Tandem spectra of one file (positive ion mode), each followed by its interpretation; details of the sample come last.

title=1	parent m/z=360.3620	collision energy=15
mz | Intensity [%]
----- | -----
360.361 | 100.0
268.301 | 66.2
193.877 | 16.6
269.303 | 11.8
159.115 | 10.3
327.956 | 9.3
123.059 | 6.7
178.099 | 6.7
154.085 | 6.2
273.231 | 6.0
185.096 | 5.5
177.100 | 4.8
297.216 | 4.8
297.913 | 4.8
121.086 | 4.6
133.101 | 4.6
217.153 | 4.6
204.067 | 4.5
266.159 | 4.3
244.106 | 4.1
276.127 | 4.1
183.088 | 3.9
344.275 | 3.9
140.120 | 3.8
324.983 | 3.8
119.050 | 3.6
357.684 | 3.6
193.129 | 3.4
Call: Tentative composition C25H46N+. Eluted at 8.7 min.

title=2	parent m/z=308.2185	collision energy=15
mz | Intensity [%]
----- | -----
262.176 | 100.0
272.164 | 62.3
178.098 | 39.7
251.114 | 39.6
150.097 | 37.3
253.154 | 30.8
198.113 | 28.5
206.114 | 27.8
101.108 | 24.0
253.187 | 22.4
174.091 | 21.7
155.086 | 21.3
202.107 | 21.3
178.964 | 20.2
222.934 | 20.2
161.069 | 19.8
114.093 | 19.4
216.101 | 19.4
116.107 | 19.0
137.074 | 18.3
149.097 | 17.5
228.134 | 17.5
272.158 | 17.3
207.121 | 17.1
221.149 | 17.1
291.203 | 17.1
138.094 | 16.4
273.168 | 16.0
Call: Mass differences fit C2H6O to 262.176. Low-mass fragments fit 116.107 C6H14NO+, 101.108 C5H13N2+. The spectrum may be mixed. Eluted at 8.8 min.

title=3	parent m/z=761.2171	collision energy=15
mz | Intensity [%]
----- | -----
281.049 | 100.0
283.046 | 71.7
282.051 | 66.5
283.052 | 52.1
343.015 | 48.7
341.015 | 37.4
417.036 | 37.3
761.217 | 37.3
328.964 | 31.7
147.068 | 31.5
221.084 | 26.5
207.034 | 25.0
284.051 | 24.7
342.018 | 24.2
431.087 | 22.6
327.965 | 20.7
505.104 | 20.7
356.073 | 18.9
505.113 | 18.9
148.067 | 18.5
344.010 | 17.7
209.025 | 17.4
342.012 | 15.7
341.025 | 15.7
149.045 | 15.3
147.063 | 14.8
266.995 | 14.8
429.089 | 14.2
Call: Reads as siloxane background ion. A better scan would help confirm this. (p = 0.93). Eluted at 8.8 min.

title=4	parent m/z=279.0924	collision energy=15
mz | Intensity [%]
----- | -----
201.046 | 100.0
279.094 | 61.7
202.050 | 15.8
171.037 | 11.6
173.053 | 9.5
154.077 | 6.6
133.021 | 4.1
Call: Tentatively Triphenylphosphine oxide, O=P(c1ccccc1)(c1ccccc1)c1ccccc1 (C18H15OP, [M+H]+). A better scan would help confirm this. (p = 0.69). Eluted at 8.8 min.
Peaks: m/z 201.046 C12H10OP+ loss of C6H6 | m/z 279.094 C18H16OP+ (precursor)
Candidates for C18H15OP [M+H]+, with the chance of each: Triphenylphosphine oxide, O=P(c1ccccc1)(c1ccccc1)c1ccccc1 69% | something else 31%

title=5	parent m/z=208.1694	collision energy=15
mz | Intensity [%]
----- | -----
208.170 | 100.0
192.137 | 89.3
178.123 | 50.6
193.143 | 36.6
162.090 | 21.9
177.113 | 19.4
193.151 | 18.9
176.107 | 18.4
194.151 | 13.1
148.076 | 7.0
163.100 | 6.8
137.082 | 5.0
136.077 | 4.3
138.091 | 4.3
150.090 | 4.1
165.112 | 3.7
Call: Tentative composition C13H22NO+. This ion alone may not settle the call. (p = 0.60). Eluted at 8.8 min.
Peaks: m/z 138.091 C8H12NO+ loss of C5H10 | m/z 178.123 C11H16NO+ loss of C2H6 | m/z 192.137 C12H18NO+ loss of CH4 | m/z 208.170 C13H22NO+ (precursor)

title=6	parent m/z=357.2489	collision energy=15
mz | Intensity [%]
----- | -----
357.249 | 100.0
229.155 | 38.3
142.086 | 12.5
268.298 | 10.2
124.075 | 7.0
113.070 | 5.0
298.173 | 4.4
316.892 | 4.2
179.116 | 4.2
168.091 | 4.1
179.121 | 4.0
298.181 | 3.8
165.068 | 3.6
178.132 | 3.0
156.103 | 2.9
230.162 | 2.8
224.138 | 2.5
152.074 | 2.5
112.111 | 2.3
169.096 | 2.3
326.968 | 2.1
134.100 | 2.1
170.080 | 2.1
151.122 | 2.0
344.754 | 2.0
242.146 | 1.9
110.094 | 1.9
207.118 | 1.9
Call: Low-mass fragments fit 151.122 C9H15N2+, 142.086 C7H12NO2+. Tentative formulas, best first: C17H33N4O4+ (score 0.09, explains 29%). Eluted at 8.9 min.

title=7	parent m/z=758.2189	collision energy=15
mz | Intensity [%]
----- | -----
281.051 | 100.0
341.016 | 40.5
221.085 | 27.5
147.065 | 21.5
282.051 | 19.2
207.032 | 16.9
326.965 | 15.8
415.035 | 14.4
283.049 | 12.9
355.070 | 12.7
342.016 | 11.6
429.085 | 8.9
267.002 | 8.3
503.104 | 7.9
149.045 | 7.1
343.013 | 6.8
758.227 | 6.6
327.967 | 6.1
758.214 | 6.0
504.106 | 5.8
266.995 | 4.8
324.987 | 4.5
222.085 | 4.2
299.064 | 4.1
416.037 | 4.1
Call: Low-mass fragments fit 149.045 C6H5N4O+, 147.065 C6H11O4+. Eluted at 8.9 min.

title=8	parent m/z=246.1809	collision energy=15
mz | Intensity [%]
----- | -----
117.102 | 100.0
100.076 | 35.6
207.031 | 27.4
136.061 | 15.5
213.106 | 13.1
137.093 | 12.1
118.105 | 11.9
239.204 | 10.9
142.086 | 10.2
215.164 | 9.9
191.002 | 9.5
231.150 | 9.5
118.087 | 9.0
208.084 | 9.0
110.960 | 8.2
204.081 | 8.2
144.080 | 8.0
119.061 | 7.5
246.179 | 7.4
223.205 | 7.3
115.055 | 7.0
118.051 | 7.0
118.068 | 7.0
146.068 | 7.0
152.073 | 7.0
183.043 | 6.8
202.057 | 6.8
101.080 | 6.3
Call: Low-mass fragments fit 142.086 C7H12NO2+, 117.102 C5H13N2O+, 100.076 C5H10NO+. Eluted at 8.9 min.

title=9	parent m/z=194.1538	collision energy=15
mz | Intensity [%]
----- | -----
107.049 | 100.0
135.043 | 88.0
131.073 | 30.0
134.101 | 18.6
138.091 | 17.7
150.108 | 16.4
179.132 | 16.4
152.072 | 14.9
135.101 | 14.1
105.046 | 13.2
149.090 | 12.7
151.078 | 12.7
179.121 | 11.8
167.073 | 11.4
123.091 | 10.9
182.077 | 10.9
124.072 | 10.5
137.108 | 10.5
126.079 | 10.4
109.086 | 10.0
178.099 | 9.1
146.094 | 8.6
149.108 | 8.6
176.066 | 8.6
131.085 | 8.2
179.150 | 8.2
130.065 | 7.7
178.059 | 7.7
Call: Tentative composition C12H20NO+. A better scan would help confirm this. Some main peaks are unassigned, so the spectrum may be mixed. The spectrum may be mixed. Eluted at 9.0 min.

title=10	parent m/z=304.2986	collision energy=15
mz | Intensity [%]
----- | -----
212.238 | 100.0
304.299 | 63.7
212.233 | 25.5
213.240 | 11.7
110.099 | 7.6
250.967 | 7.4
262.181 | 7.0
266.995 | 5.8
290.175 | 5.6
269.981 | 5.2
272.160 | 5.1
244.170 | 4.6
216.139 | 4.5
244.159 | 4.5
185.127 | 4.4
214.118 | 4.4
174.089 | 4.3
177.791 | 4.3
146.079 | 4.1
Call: Tentatively Benzododecinium, CCCCCCCCCCCC[N+](C)(C)Cc1ccccc1 or a related isomer (C21H38N, [M]+). A better scan would help confirm this. (p = 0.52). Eluted at 9.1 min.
Peaks: m/z 212.238 C14H30N+ loss of C7H8 | m/z 304.299 C21H38N+ (precursor)
Candidates for C21H38N [M]+, with the chance of each: Benzododecinium, CCCCCCCCCCCC[N+](C)(C)Cc1ccccc1 52% | something else 48%

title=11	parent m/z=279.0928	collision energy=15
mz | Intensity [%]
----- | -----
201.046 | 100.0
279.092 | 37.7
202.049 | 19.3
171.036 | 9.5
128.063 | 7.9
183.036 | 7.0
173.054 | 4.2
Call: C18H15OP, seen as [M+H]+; assigned to Triphenylphosphine oxide, O=P(c1ccccc1)(c1ccccc1)c1ccccc1. Class: Benzene and substituted derivatives. A better scan would help confirm this. (p = 0.93). Eluted at 9.1 min.
Peaks: m/z 201.046 C12H10OP+ from *P(=O)(c1ccccc1)c1ccccc1 | m/z 279.092 C18H16OP+ (precursor)
Candidates for C18H15OP [M+H]+, with the chance of each: Triphenylphosphine oxide, O=P(c1ccccc1)(c1ccccc1)c1ccccc1 93% | something else 7%

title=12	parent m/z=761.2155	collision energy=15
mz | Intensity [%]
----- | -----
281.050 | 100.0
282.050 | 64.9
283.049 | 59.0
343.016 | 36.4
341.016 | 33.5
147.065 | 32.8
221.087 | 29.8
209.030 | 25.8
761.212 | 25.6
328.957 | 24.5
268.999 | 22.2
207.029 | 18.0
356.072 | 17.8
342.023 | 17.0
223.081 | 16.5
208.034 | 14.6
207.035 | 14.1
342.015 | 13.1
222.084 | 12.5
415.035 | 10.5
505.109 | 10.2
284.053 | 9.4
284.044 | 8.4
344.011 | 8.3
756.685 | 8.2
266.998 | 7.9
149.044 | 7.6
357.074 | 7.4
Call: Reads as siloxane background ion. A better scan would help confirm this. (p = 0.93) The spectrum may be mixed. Eluted at 9.1 min.

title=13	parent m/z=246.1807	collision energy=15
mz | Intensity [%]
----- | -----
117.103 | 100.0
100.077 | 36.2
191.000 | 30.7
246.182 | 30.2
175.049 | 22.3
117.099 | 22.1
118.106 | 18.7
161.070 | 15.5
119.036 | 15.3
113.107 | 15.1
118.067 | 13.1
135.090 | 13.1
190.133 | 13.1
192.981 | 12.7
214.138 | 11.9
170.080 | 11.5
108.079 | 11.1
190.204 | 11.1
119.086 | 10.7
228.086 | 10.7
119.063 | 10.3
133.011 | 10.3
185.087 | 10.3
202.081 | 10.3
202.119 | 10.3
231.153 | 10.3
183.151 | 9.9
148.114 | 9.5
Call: Low-mass fragments fit 113.107 C6H13N2+. Eluted at 9.2 min.

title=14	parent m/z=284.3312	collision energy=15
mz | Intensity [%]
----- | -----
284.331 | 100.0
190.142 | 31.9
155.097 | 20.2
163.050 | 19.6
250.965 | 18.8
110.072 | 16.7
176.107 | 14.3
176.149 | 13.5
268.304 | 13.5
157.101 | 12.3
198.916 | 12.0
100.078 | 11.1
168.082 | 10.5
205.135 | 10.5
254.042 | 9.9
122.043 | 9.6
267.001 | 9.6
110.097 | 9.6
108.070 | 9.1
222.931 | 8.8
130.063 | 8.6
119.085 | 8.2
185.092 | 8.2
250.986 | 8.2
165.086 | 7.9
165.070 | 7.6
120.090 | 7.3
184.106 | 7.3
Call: Unknown. The spectrum may be mixed. Eluted at 9.2 min.

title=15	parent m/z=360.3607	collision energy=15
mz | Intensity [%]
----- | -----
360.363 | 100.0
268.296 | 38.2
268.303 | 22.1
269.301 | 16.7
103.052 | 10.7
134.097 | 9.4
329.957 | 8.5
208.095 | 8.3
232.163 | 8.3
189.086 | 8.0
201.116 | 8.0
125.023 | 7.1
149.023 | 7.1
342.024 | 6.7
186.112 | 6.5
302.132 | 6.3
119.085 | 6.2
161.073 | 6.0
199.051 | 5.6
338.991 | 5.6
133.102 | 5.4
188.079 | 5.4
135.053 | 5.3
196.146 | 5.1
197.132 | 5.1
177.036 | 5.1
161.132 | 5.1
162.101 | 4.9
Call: Tentative composition C25H46N+. A better scan would help confirm this. Eluted at 9.3 min.

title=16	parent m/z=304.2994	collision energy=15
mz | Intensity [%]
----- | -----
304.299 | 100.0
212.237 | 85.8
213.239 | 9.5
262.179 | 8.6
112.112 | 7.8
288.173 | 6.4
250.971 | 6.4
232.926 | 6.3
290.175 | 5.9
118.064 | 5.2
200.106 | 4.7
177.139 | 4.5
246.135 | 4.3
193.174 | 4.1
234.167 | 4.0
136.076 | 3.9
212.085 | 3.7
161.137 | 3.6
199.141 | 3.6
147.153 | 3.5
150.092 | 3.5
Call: Tentatively Benzododecinium, CCCCCCCCCCCC[N+](C)(C)Cc1ccccc1 or a related isomer (C21H38N, [M]+). Class: Benzene and substituted derivatives. (p = 0.62). Eluted at 9.3 min.
Peaks: m/z 112.112 C7H14N+ | m/z 212.237 C14H30N+ loss of C7H8 | m/z 304.299 C21H38N+ (precursor)
Candidates for C21H38N [M]+, with the chance of each: Benzododecinium, CCCCCCCCCCCC[N+](C)(C)Cc1ccccc1 34% | something else 66%

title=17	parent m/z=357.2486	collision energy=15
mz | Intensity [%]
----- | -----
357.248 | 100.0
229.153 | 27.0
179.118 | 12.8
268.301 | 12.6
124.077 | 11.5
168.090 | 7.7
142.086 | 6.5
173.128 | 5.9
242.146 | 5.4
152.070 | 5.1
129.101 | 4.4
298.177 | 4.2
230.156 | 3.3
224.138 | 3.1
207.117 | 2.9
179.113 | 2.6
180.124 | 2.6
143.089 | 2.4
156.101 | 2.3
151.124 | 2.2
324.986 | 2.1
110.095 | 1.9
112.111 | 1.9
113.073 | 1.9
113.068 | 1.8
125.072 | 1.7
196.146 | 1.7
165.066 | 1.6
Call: Low-mass fragments fit 173.128 C8H17N2O2+, 156.101 C8H14NO2+, 152.070 C8H10NO2+, 142.086 C7H12NO2+. Eluted at 9.4 min.

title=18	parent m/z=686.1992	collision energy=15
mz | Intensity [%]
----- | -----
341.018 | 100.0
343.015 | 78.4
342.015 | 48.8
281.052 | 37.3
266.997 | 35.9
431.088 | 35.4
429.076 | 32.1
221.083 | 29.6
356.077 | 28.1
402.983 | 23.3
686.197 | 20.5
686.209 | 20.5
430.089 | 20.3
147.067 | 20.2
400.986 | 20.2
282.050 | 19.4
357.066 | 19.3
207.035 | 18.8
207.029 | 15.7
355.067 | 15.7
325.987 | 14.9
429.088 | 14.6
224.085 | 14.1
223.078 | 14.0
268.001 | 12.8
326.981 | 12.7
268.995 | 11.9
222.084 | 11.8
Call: No annotation. The spectrum may be mixed. Eluted at 9.5 min.

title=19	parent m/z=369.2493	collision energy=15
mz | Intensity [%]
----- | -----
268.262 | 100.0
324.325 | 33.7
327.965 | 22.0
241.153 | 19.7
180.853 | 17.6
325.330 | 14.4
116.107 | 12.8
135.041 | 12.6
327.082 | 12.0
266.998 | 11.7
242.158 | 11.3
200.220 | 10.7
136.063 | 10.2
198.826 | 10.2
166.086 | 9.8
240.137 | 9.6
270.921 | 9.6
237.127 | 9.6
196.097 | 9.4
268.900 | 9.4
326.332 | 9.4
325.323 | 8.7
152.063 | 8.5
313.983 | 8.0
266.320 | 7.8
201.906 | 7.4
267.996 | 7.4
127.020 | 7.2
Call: Low-mass fragments fit 166.086 C9H12NO2+, 116.107 C6H14NO+. Eluted at 9.5 min.

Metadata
MS platform: Waters SYNAPT G2-S
